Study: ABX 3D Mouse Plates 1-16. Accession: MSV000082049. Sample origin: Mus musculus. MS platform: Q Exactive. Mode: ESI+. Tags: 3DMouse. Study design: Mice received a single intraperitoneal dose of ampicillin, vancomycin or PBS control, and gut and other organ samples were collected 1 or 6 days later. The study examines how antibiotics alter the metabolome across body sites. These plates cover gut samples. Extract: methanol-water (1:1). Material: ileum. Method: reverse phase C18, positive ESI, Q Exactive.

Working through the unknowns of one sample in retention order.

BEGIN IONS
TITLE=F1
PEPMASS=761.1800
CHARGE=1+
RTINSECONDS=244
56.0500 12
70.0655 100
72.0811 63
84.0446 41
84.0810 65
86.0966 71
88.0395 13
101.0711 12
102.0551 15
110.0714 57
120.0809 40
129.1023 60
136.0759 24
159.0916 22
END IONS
Small ions: 159.0916 C10H11N2+, 136.0759 C8H10NO+, 129.1023 C6H13N2O+, 120.0809 C8H10N+, 110.0714 C5H8N3+, 102.0551 C4H8NO2+, 101.0711 C4H9N2O+, 88.0395 C3H6NO2+, 86.0966 C5H12N+, 84.0810 C5H10N+, 84.0446 C4H6NO+, 72.0811 C4H10N+, 70.0655 C4H8N+, 56.0500 C3H6N+.

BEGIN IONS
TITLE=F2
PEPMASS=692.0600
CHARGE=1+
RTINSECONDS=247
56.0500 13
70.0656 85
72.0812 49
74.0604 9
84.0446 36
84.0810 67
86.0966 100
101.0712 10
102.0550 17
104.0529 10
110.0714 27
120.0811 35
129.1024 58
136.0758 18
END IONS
Small ions: 136.0758 C8H10NO+, 129.1024 C6H13N2O+, 120.0811 C8H10N+, 110.0714 C5H8N3+, 102.0550 C4H8NO2+, 101.0712 C4H9N2O+, 86.0966 C5H12N+, 84.0810 C5H10N+, 84.0446 C4H6NO+, 74.0604 C3H8NO+, 72.0812 C4H10N+, 70.0656 C4H8N+, 56.0500 C3H6N+.

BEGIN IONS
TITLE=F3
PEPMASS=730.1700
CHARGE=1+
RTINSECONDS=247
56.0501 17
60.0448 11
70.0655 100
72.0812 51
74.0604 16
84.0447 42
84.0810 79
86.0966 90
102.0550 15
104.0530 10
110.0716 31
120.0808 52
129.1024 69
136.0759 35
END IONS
Small ions: 136.0759 C8H10NO+, 129.1024 C6H13N2O+, 120.0808 C8H10N+, 110.0716 C5H8N3+, 102.0550 C4H8NO2+, 86.0966 C5H12N+, 84.0810 C5H10N+, 84.0447 C4H6NO+, 74.0604 C3H8NO+, 72.0812 C4H10N+, 70.0655 C4H8N+, 60.0448 C2H6NO+, 56.0501 C3H6N+.

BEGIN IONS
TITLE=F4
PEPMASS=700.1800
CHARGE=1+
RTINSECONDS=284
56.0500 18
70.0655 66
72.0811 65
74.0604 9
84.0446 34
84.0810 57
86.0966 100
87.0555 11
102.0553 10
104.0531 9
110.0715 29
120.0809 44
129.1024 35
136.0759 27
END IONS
Small ions: 136.0759 C8H10NO+, 129.1024 C6H13N2O+, 120.0809 C8H10N+, 110.0715 C5H8N3+, 102.0553 C4H8NO2+, 87.0555 C3H7N2O+, 86.0966 C5H12N+, 84.0810 C5H10N+, 84.0446 C4H6NO+, 74.0604 C3H8NO+, 72.0811 C4H10N+, 70.0655 C4H8N+, 56.0500 C3H6N+.

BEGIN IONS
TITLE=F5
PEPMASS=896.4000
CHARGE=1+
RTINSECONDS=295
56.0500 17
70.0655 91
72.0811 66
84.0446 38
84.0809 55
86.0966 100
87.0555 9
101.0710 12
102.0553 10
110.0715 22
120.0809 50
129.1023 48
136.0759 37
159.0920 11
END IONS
Small ions: 159.0920 C10H11N2+, 136.0759 C8H10NO+, 129.1023 C6H13N2O+, 120.0809 C8H10N+, 110.0715 C5H8N3+, 102.0553 C4H8NO2+, 101.0710 C4H9N2O+, 87.0555 C3H7N2O+, 86.0966 C5H12N+, 84.0809 C5H10N+, 84.0446 C4H6NO+, 72.0811 C4H10N+, 70.0655 C4H8N+, 56.0500 C3H6N+.

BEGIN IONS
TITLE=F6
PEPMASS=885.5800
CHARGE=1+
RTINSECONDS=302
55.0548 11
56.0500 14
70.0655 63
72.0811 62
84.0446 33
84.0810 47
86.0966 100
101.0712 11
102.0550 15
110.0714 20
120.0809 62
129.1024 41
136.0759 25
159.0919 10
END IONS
Small ions: 159.0919 C10H11N2+, 136.0759 C8H10NO+, 129.1024 C6H13N2O+, 120.0809 C8H10N+, 110.0714 C5H8N3+, 102.0550 C4H8NO2+, 101.0712 C4H9N2O+, 86.0966 C5H12N+, 84.0810 C5H10N+, 84.0446 C4H6NO+, 72.0811 C4H10N+, 70.0655 C4H8N+, 56.0500 C3H6N+, 55.0548 C4H7+.

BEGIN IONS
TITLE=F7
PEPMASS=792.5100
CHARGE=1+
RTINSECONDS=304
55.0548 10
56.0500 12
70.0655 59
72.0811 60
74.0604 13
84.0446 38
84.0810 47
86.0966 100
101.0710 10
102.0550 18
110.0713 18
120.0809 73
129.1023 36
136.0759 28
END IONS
Small ions: 136.0759 C8H10NO+, 129.1023 C6H13N2O+, 120.0809 C8H10N+, 110.0713 C5H8N3+, 102.0550 C4H8NO2+, 101.0710 C4H9N2O+, 86.0966 C5H12N+, 84.0810 C5H10N+, 84.0446 C4H6NO+, 74.0604 C3H8NO+, 72.0811 C4H10N+, 70.0655 C4H8N+, 56.0500 C3H6N+, 55.0548 C4H7+.

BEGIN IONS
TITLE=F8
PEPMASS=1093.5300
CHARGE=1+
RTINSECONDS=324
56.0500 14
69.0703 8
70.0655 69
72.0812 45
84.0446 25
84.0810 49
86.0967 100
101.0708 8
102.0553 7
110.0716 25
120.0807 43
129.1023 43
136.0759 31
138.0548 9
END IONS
Small ions: 138.0548 C7H8NO2+, 136.0759 C8H10NO+, 129.1023 C6H13N2O+, 120.0807 C8H10N+, 110.0716 C5H8N3+, 102.0553 C4H8NO2+, 101.0708 C4H9N2O+, 86.0967 C5H12N+, 84.0810 C5H10N+, 84.0446 C4H6NO+, 72.0812 C4H10N+, 70.0655 C4H8N+, 69.0703 C5H9+, 56.0500 C3H6N+.

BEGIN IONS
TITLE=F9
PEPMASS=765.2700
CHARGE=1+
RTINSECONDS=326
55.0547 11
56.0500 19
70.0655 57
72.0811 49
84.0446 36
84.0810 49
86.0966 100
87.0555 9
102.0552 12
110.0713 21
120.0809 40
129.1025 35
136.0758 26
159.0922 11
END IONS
Small ions: 159.0922 C10H11N2+, 136.0758 C8H10NO+, 129.1025 C6H13N2O+, 120.0809 C8H10N+, 110.0713 C5H8N3+, 102.0552 C4H8NO2+, 87.0555 C3H7N2O+, 86.0966 C5H12N+, 84.0810 C5H10N+, 84.0446 C4H6NO+, 72.0811 C4H10N+, 70.0655 C4H8N+, 56.0500 C3H6N+, 55.0547 C4H7+.

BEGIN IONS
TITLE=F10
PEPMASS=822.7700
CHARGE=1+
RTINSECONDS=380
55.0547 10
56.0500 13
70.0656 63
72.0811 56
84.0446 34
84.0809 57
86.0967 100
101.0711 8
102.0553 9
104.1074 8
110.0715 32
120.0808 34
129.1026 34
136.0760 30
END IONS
Small ions: 136.0760 C8H10NO+, 129.1026 C6H13N2O+, 120.0808 C8H10N+, 110.0715 C5H8N3+, 104.1074 C5H14NO+, 102.0553 C4H8NO2+, 101.0711 C4H9N2O+, 86.0967 C5H12N+, 84.0809 C5H10N+, 84.0446 C4H6NO+, 72.0811 C4H10N+, 70.0656 C4H8N+, 56.0500 C3H6N+, 55.0547 C4H7+.

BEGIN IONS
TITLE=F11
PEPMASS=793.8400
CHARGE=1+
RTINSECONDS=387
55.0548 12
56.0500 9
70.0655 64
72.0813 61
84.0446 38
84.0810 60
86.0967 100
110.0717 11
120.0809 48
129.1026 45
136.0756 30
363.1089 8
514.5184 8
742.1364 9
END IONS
Small ions: 136.0756 C8H10NO+, 129.1026 C6H13N2O+, 120.0809 C8H10N+, 110.0717 C5H8N3+, 86.0967 C5H12N+, 84.0810 C5H10N+, 84.0446 C4H6NO+, 72.0813 C4H10N+, 70.0655 C4H8N+, 56.0500 C3H6N+, 55.0548 C4H7+.

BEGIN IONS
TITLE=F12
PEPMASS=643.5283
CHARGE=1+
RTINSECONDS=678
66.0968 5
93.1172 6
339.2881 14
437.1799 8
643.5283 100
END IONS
Tentative composition C41H71O5+.
